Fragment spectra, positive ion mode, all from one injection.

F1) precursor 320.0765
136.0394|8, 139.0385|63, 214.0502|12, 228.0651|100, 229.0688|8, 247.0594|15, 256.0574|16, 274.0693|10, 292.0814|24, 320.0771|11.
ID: Losses from the precursor: CO to 292.0814. Assigned ions: 292.0814 C14H14NO6+, 247.0594 C13H11O5+, 228.0651 C13H10NO3+, 139.0385 C7H7O3+. Ion formula probably C15H14NO7+. RT = 74 s

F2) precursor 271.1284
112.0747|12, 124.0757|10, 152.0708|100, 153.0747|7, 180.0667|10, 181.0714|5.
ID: Fragments: 152.0708 C8H10NO2+, 124.0757 C7H10NO+, 112.0747 C6H10NO+. Likely formula C12H18N2O5 ([M+H]+, ion C12H19N2O5+). RT = 78 s

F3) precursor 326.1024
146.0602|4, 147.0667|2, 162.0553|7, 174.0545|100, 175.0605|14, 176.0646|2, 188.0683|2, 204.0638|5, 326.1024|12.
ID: Peaks explained: 174.0545 C10H8NO2+, 162.0553 C9H8NO2+, 146.0602 C9H8NO+. Likely formula C18H15NO5 ([M+H]+, ion C18H16NO5+). RT = 175 s

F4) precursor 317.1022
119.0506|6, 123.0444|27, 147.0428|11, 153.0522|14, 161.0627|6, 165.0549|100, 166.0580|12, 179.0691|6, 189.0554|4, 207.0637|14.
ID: Peaks explained: 207.0637 C11H11O4+, 189.0554 C11H9O3+, 179.0691 C10H11O3+, 165.0549 C9H9O3+, 123.0444 C7H7O2+. Likely formula C17H16O6 ([M+H]+, ion C17H17O6+). RT = 181 s

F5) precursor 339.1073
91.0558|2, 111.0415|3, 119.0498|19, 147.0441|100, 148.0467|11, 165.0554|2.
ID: Peaks explained: 147.0441 C9H7O2+, 119.0498 C8H7O+. [M+H]+ of C16H18O8; a weak lead is 4-P-Coumaroylquinic acid, O=C(C=Cc1ccc(O)cc1)OC1C(O)CC(O)(C(=O)O)CC1O or something close to it. RT = 190 s.
Candidates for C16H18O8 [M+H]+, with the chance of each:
- O=C(C=Cc1ccc(O)cc1)OC1CC(O)(C(=O)O)CC(O)C1O (30%)
- 4-P-Coumaroylquinic acid, O=C(C=Cc1ccc(O)cc1)OC1C(O)CC(O)(C(=O)O)CC1O (12%)
- not listed (58%)

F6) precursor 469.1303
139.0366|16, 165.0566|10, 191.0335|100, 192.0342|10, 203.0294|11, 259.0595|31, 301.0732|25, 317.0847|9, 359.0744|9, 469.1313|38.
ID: Likely formula C19H26O12 ([M+Na]+, ion C19H26NaO12+). This scan alone may not settle the call. RT = 200 s

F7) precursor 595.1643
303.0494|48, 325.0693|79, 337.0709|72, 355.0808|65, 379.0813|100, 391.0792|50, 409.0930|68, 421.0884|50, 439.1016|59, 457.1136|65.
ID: Peaks explained: 355.0808 C19H15O7+, 337.0709 C19H13O6+, 325.0693 C18H13O6+. The ion is C27H31O15+. RT = 201 s

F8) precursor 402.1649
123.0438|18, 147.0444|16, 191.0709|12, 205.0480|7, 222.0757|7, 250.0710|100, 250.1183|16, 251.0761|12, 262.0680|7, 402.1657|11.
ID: Likely formula C20H23N3O6 ([M+H]+, ion C20H24N3O6+). This scan alone may not settle the call. RT = 204 s

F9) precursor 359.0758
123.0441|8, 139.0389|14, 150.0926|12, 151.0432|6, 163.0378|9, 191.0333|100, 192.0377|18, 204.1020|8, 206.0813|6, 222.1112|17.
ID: Small ions: 139.0389 C7H7O3+, 123.0441 C7H7O2+. Formula: undetermined. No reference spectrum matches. RT = 210 s

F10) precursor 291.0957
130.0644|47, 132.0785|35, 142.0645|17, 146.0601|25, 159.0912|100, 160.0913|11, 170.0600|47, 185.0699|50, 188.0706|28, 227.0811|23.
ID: Main product ions: 185.0699 C11H9N2O+, 159.0912 C10H11N2+. Tentatively Malonyltryptophan, O=C(O)CC(=O)NC(Cc1c[nH]c2ccccc12)C(=O)O (C14H14N2O5, [M+H]+). RT = 213 s.
Candidates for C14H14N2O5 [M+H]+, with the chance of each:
- Malonyltryptophan, O=C(O)CC(=O)NC(Cc1c[nH]c2ccccc12)C(=O)O (65%)
- not listed (35%)

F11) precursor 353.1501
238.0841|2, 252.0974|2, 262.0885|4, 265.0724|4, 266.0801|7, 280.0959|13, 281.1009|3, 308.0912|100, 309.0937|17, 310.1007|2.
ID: Losses from the precursor: C2H7N to 308.0912. Main product ions: 308.0912 C18H14NO4+, 280.0959 C17H14NO3+, 266.0801 C16H12NO3+. Likely formula C20H20N2O4 ([M+H]+, ion C20H21N2O4+). RT = 221 s

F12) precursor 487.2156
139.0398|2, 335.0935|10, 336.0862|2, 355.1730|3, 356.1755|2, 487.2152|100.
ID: Losses from the precursor: C5H8O4 to 355.1730. Ion formula probably C21H36NaO11+. RT = 235 s.
Candidates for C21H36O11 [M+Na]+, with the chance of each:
- CC1(C)C2CC(OC3OC(COC4OCC(O)(CO)C4O)C(O)C(O)C3O)C1(C)CC2O (11%)
- C=C(C)C1CCC(C)(O)C(OC2OC(COC3OCC(O)(CO)C3O)C(O)C(O)C2O)C1 (8%)
- CC1(C)C2CC(OC3OC(CO)C(OC4OCC(O)(CO)C4O)C(O)C3O)C1(C)CC2O (6%)
- C=C(C)C1CCC(C)(O)C(OC2OC(CO)C(OC3OCC(O)(CO)C3O)C(O)C2O)C1 (6%)
- not listed (69%)

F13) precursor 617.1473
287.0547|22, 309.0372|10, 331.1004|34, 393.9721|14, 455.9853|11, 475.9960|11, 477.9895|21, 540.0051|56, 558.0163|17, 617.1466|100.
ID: The ion is C27H30NaO15+. RT = 236 s

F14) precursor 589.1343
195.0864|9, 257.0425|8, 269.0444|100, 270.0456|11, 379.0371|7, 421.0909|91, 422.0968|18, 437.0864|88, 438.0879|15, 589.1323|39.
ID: Candidate ion formulas, none certain: C31H25O12+, score 0.62. If right, neutral C31H24O12, [M+H]+. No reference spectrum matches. RT = 240 s

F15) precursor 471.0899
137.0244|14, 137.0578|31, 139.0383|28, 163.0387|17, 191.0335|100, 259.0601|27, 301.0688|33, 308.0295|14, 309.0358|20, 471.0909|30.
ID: Losses from the precursor: C6H10O5 to 309.0358. Fragments: 191.0335 C10H7O4+, 137.0578 C6H10NaO2+. Likely formula C21H20O11 ([M+Na]+, ion C21H20NaO11+). RT = 241 s

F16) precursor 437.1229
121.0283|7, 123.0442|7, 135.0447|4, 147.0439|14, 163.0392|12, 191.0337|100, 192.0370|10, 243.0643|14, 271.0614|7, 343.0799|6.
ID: Fragments: 243.0643 C14H11O4+, 191.0337 C10H7O4+, 163.0392 C9H7O3+, 147.0439 C9H7O2+, 123.0442 C7H7O2+, 121.0283 C7H5O2+. Likely formula C24H20O8 ([M+H]+, ion C24H21O8+). RT = 242 s.
Candidates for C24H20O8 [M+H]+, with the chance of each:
- O=C1CC(c2ccc(O)cc2)c2c(cc(O)c3c2OC(c2ccc(O)c(O)c2)C(O)C3)O1 (30%)
- O=C1CC(c2ccc(O)cc2)c2c(O)cc3c(c2O1)CC(O)C(c1ccc(O)c(O)c1)O3 (in silico) (9%)
- not listed (61%)

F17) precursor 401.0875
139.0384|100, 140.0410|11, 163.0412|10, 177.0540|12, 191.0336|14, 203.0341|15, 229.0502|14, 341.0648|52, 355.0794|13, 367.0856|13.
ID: Losses from the precursor: C2H4O2 to 341.0648. Fragments: 341.0648 C18H13O7+, 139.0384 C7H7O3+. Likely formula C20H16O9 ([M+H]+, ion C20H17O9+). RT = 243 s.
Candidates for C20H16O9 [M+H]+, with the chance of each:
- Theaflagallin, O=c1cc(C2Oc3cc(O)cc(O)c3CC2O)cc2cc(O)c(O)c(O)c2c1O (47%)
- O=c1ccc2c(C3Oc4cc(O)cc(O)c4CC3O)cc(O)c(O)c2c(O)c1O (19%)
- not listed (34%)

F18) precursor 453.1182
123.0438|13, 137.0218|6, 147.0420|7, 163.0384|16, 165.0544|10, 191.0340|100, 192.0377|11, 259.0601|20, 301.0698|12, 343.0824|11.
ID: Main product ions: 259.0601 C14H11O5+, 191.0340 C10H7O4+, 163.0384 C9H7O3+. Tentatively Cinchonain-Ib, O=C1CC(c2ccc(O)c(O)c2)c2c(cc(O)c3c2OC(c2ccc(O)c(O)c2)C(O)C3)O1 (C24H20O9, [M+H]+). Class: Flavonoids. RT = 257 s.
Candidates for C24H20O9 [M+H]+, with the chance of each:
- Cinchonain-Ib, O=C1CC(c2ccc(O)c(O)c2)c2c(cc(O)c3c2OC(c2ccc(O)c(O)c2)C(O)C3)O1 (66%)
- cinchonain Id, O=C1CC(c2ccc(O)c(O)c2)c2c(O)cc3c(c2O1)CC(O)C(c1ccc(O)c(O)c1)O3 (5%)
- O=C1CC(c2ccc(O)c(O)c2)c2c(cc3c(c2O)CC(O)C(c2ccc(O)c(O)c2)O3)O1 (4%)
- not listed (25%)

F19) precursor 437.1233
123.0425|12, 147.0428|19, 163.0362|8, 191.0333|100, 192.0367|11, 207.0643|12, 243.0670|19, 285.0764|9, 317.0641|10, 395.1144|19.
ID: Peaks explained: 317.0641 C16H13O7+, 285.0764 C16H13O5+, 207.0643 C11H11O4+, 191.0333 C10H7O4+. Likely formula C24H20O8 ([M+H]+, ion C24H21O8+). Class: Flavonoids. RT = 272 s.
Candidates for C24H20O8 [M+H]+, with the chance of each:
- O=C1CC(c2ccc(O)cc2)c2c(cc(O)c3c2OC(c2ccc(O)c(O)c2)C(O)C3)O1 (30%)
- O=C1CC(c2ccc(O)cc2)c2c(O)cc3c(c2O1)CC(O)C(c1ccc(O)c(O)c1)O3 (in silico) (9%)
- not listed (61%)

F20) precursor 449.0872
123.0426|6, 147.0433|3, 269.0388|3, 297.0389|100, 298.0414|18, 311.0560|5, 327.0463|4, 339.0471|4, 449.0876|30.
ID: Assigned ions: 311.0560 C17H11O6+, 297.0389 C16H9O6+. [M+H]+ of C24H16O9, probably Mururin A, O=c1cc2oc3cc4c(c5oc(O)cc(c2cc1O)c35)CC(O)C(c1ccc(O)c(O)c1)O4. RT = 272 s.
Candidates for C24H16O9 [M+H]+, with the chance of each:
- Mururin A, O=c1cc2oc3cc4c(c5oc(O)cc(c2cc1O)c35)CC(O)C(c1ccc(O)c(O)c1)O4 (78%)
- not listed (22%)

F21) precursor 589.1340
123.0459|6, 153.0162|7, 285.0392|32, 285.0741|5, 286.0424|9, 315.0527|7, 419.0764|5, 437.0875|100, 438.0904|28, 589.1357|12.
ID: Assigned ions: 437.0875 C23H17O9+, 285.0741 C16H13O5+, 285.0392 C15H9O6+. Likely formula C31H24O12 ([M+H]+, ion C31H25O12+). RT = 279 s

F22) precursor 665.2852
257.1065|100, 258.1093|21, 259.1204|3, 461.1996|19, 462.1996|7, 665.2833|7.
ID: Ion formula probably C40H37N6O4+. RT = 311 s.
Candidates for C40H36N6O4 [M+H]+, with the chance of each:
- Asperazine, O=C1NC(Cc2c[nH]c3c(C45CC6C(=O)NC(Cc7ccccc7)C(=O)N6C4Nc4ccccc45)cccc23)C(=O)NC1Cc1ccccc1 (16%)
- Luchunazine D, O=C1NC(Cc2c(-c3cccc4c(CC5NC(=O)C(Cc6ccccc6)NC5=O)c[nH]c34)[nH]c3ccccc23)C(=O)NC1Cc1ccccc1 (14%)
- O=C1NC(Cc2c[nH]c3c(-n4cc(CC5NC(=O)C(Cc6ccccc6)NC5=O)c5ccccc54)cccc23)C(=O)NC1Cc1ccccc1 (in silico) (3%)
- not listed (67%)

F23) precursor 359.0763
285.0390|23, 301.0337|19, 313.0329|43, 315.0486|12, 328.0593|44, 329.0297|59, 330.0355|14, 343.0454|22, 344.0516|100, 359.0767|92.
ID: Losses from the precursor: C2H6O to 313.0329. [M+H]+ of C18H14O8; a weak lead is COc1cc2c(=O)oc3c(OC)c(OC)cc4c(=O)oc(c1OC)c2c34 or something close to it. RT = 350 s.
Candidates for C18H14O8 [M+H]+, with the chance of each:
- COc1cc2c(=O)oc3c(OC)c(OC)cc4c(=O)oc(c1OC)c2c34 (14%)
- not listed (86%)

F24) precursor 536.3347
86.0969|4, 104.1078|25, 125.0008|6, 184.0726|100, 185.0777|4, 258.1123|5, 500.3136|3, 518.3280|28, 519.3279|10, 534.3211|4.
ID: Assigned ions: 258.1123 C15H16NO3+, 184.0726 C5H15NO4P+, 104.1078 C5H14NO+, 86.0969 C5H12N+. Likely formula C26H50NO8P ([M+H]+, ion C26H51NO8P+). Class: Glycerophospholipids. RT = 350 s

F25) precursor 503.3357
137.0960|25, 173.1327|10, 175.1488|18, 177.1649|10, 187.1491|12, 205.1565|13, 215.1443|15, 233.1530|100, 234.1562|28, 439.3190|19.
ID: Losses from the precursor: CH2O2 + H2O to 439.3190. Likely formula C30H46O6 ([M+H]+, ion C30H47O6+). RT = 363 s

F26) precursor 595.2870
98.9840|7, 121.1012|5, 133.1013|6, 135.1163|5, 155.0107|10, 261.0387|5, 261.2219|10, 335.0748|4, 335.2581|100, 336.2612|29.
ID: Main product ions: 335.2581 C21H35O3+, 261.2219 C18H29O+, 155.0107 C3H8O5P+. Probably LPI 18:3, C27H47O12P, as [M+H]+. RT = 375 s

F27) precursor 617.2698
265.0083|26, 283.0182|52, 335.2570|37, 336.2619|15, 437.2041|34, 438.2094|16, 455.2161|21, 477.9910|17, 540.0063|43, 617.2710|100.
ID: Losses from the precursor: C6H10O5 to 455.2161, C6H12O6 to 437.2041. Peaks explained: 437.2041 C21H35NaO6P+, 283.0182 C6H13NaO9P+. Likely formula C27H47O12P ([M+Na]+, ion C27H47NaO12P+). RT = 375 s

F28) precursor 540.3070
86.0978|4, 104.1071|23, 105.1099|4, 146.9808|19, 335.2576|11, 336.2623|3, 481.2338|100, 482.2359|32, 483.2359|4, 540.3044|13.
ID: Losses from the precursor: C3H9N to 481.2338. Peaks explained: 481.2338 C23H39NaO7P+, 146.9808 C2H5NaO4P+, 104.1071 C5H14NO+. Likely formula C26H48NO7P ([M+Na]+, ion C26H48NNaO7P+). RT = 391 s

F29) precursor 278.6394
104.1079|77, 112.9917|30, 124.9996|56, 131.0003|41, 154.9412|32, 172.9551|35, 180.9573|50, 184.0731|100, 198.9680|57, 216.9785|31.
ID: Formula: undetermined. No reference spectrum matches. RT = 391 s

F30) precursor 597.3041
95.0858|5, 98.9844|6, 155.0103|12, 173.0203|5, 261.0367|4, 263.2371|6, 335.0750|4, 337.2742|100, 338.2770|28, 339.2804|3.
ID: Assigned ions: 337.2742 C21H37O3+, 263.2371 C18H31O+, 173.0203 C3H10O6P+, 155.0103 C3H8O5P+, 98.9844 H4O4P+, 95.0858 C7H11+. Tentatively the lipid LPI 18:2 (C27H49O12P, [M+H]+). RT = 393 s

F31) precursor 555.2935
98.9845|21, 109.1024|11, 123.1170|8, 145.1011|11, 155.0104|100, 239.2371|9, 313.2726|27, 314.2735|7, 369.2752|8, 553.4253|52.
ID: Fragment formulas: 313.2726 C19H37O3+, 155.0104 C3H8O5P+, 98.9845 H4O4P+. Probably LPI 16:0, C25H49O12P, as [M+H-H2O]+. RT = 403 s

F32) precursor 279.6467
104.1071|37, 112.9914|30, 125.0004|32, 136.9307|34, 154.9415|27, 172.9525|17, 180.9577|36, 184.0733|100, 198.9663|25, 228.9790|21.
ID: Formula: undetermined. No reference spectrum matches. RT = 410 s

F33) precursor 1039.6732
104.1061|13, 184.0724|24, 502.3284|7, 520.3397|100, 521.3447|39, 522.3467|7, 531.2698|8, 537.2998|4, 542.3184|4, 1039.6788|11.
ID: Fragment formulas: 184.0724 C5H15NO4P+, 104.1061 C5H14NO+. Ion formula probably C52H101N2O14P2+. Some main peaks are unassigned, so the spectrum may be mixed. RT = 410 s

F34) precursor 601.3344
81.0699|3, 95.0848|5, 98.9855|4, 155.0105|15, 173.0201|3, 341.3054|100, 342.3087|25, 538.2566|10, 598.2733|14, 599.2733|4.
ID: Fragment formulas: 341.3054 C21H41O3+, 155.0105 C3H8O5P+, 95.0848 C7H11+. Probably LPI 18:0, C27H53O12P, as [M+H]+. RT = 440 s

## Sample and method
Sample origin: Camellia sinensis
Mass spectrometer: maXis
Extract: ethanol-water (19:1)
Material: dry tea leaves
Strain: Pu'er tea
Treatment: no brewing (dry leaves)
Method: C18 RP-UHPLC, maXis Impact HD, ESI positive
Brand: Numi
Dataset: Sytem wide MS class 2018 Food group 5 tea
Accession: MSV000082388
